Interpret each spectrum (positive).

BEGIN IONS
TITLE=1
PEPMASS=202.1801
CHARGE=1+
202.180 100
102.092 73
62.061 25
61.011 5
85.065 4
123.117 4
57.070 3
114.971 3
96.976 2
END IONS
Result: Likely 4-Hydroxy-1-(2-hydroxyethyl)-2,2,6,6-tetramethylpiperidine, CC1(C)CC(O)CC(C)(C)N1CCO (C11H23NO2, [M+H]+). Likely class: Piperidines. (p = 0.78). It comes off at 1.0 min.
Fragment ions: 57.070 = C4H9+; 62.061 = C2H8NO+; 85.065 = C5H9O+; 102.092 = C5H12NO+; 123.117 = C9H15+ (loss of C2H9NO2); 202.180 = precursor
Chance of each structure for C11H23NO2 [M+H]+: 4-Hydroxy-1-(2-hydroxyethyl)-2,2,6,6-tetramethylpiperidine, CC1(C)CC(O)CC(C)(C)N1CCO, p=0.78; 1-(2-hydroxyethyl)-2,2,5,6-tetramethylpiperidin-4-ol, CC1C(O)CC(C)(C)N(CCO)C1C, p=0.04; 1-(2-hydroxyethyl)-2,2,5,5-tetramethylpiperidin-4-ol, CC1(C)CN(CCO)C(C)(C)CC1O, p=0.04; other, p=0.14

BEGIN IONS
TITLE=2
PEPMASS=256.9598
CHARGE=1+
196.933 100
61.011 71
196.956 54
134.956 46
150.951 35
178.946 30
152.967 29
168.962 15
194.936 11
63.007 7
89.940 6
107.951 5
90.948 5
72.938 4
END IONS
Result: Reads as inorganic or metal-containing ion. (p = 0.80). It comes off at 1.1 min.

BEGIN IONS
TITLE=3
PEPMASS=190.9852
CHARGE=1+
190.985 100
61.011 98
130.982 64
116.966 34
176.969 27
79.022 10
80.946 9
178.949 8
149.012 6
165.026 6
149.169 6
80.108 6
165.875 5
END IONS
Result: Reads as inorganic or metal-containing ion. (p = 0.80). It comes off at 1.1 min.

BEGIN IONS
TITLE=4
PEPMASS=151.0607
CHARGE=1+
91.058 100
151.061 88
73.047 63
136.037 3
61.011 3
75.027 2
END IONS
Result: Tentative composition C6H15S2+. (p = 0.65). It comes off at 1.1 min.
Fragment ions: 91.058 = C4H11S+ (loss of C2H4S); 151.061 = precursor
Chance of each structure for C6H15S2 [M]+: CC[S+](CC)CCS (in silico), p=0.20; other, p=0.80

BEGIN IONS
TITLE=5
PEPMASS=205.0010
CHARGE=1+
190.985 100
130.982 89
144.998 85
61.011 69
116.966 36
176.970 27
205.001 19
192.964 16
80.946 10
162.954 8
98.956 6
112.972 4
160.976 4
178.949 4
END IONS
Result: Reads as inorganic or metal-containing ion. A better scan would help confirm this. (p = 0.78). It comes off at 1.1 min.

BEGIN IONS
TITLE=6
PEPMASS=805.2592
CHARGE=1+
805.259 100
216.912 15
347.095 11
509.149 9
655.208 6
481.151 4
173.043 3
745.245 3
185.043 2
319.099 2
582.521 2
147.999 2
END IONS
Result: Likely formula C29H50O24 ([M+Na]+, ion C29H50NaO24+). (p = 0.72). It comes off at 1.1 min.
Fragment ions: 173.043 = C5H10NaO5+; 185.043 = C6H10NaO5+; 347.095 = C12H20NaO10+; 509.149 = C18H30NaO15+; 805.259 = precursor
Chance of each structure for C29H50O24 [M+Na]+: CC1OC(O)C(O)C(O)C1OC1OCC(OC2OC(CO)C(OC3OC(CO)C(OC4OC(CO)C(O)C(O)C4O)C(O)C3O)C(O)C2O)C(O)C1O, p=0.13; CC1OC(OC2OCC(O)C(O)C2O)C(O)C(O)C1OC1OC(CO)C(O)C(OC2OC(CO)C(O)C(O)C2OC2OC(CO)C(O)C(O)C2O)C1O (in silico), p=0.06; CC1OC(OC2C(O)C(CO)OC(OC3C(OC4C(CO)OC(O)C(O)C4O)OC(CO)C(O)C3OC3OCC(O)C(O)C3O)C2O)C(O)C(O)C1O, p=0.05; CC1OC(OC2COC(OC3C(O)C(CO)OC(OC4C(CO)OC(O)C(O)C4O)C3OC3OC(CO)C(O)C(O)C3O)C(O)C2O)C(O)C(O)C1O, p=0.04; other, p=0.72

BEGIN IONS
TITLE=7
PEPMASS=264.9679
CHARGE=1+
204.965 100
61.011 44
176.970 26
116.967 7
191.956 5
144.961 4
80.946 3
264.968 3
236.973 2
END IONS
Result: Reads as inorganic or metal-containing ion. (p = 0.80). It comes off at 1.1 min.

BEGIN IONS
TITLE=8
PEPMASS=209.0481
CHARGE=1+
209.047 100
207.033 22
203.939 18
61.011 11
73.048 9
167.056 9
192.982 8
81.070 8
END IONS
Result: Reads as siloxane background ion. A better scan would help confirm this. (p = 0.93). It comes off at 1.2 min.

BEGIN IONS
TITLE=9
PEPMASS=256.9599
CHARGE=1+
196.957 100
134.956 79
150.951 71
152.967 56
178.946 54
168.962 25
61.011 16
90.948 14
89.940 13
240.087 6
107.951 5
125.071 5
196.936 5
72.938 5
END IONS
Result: Reads as inorganic or metal-containing ion. (p = 0.80). It comes off at 1.2 min.

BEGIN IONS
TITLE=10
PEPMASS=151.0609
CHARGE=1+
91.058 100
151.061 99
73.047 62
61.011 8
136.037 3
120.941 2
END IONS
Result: Tentative composition C6H15S2+. (p = 0.65). It comes off at 1.2 min.
Fragment ions: 61.011 = C2H5S+ (loss of C4H10S); 91.058 = C4H11S+ (loss of C2H4S); 151.061 = precursor
Chance of each structure for C6H15S2 [M]+: CC[S+](CC)CCS (in silico), p=0.20; other, p=0.80

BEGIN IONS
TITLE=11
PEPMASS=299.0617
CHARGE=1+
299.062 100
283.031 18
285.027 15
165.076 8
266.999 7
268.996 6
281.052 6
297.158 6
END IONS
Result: Reads as metal adduct ion. (p = 0.52). It comes off at 1.2 min.

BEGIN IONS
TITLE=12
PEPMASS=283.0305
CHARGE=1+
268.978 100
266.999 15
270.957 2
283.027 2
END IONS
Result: Reads as inorganic or metal-containing ion. (p = 0.80). It comes off at 1.2 min.

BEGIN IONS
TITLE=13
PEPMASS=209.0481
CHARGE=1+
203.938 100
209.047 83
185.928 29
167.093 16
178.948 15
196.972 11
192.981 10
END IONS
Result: Reads as inorganic or metal-containing ion. (p = 0.80). It comes off at 1.2 min.

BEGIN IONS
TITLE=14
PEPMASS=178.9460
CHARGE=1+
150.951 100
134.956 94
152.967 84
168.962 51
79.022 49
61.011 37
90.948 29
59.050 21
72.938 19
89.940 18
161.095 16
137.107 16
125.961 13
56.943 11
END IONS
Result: Reads as inorganic or metal-containing ion. (p = 0.80). It comes off at 1.3 min.

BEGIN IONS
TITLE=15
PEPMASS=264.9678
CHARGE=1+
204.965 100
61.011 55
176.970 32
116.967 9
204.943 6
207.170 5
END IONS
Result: Reads as inorganic or metal-containing ion. (p = 0.80). It comes off at 1.3 min.

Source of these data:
Source: Nodularia sphaerocarpa PCC 7804
MS platform: Q Exactive HF
Study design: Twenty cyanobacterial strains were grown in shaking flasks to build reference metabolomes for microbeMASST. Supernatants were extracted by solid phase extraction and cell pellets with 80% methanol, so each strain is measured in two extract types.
Material: culture supernatant
Setting: shaking flask culture
Extract: solid phase extraction
Study: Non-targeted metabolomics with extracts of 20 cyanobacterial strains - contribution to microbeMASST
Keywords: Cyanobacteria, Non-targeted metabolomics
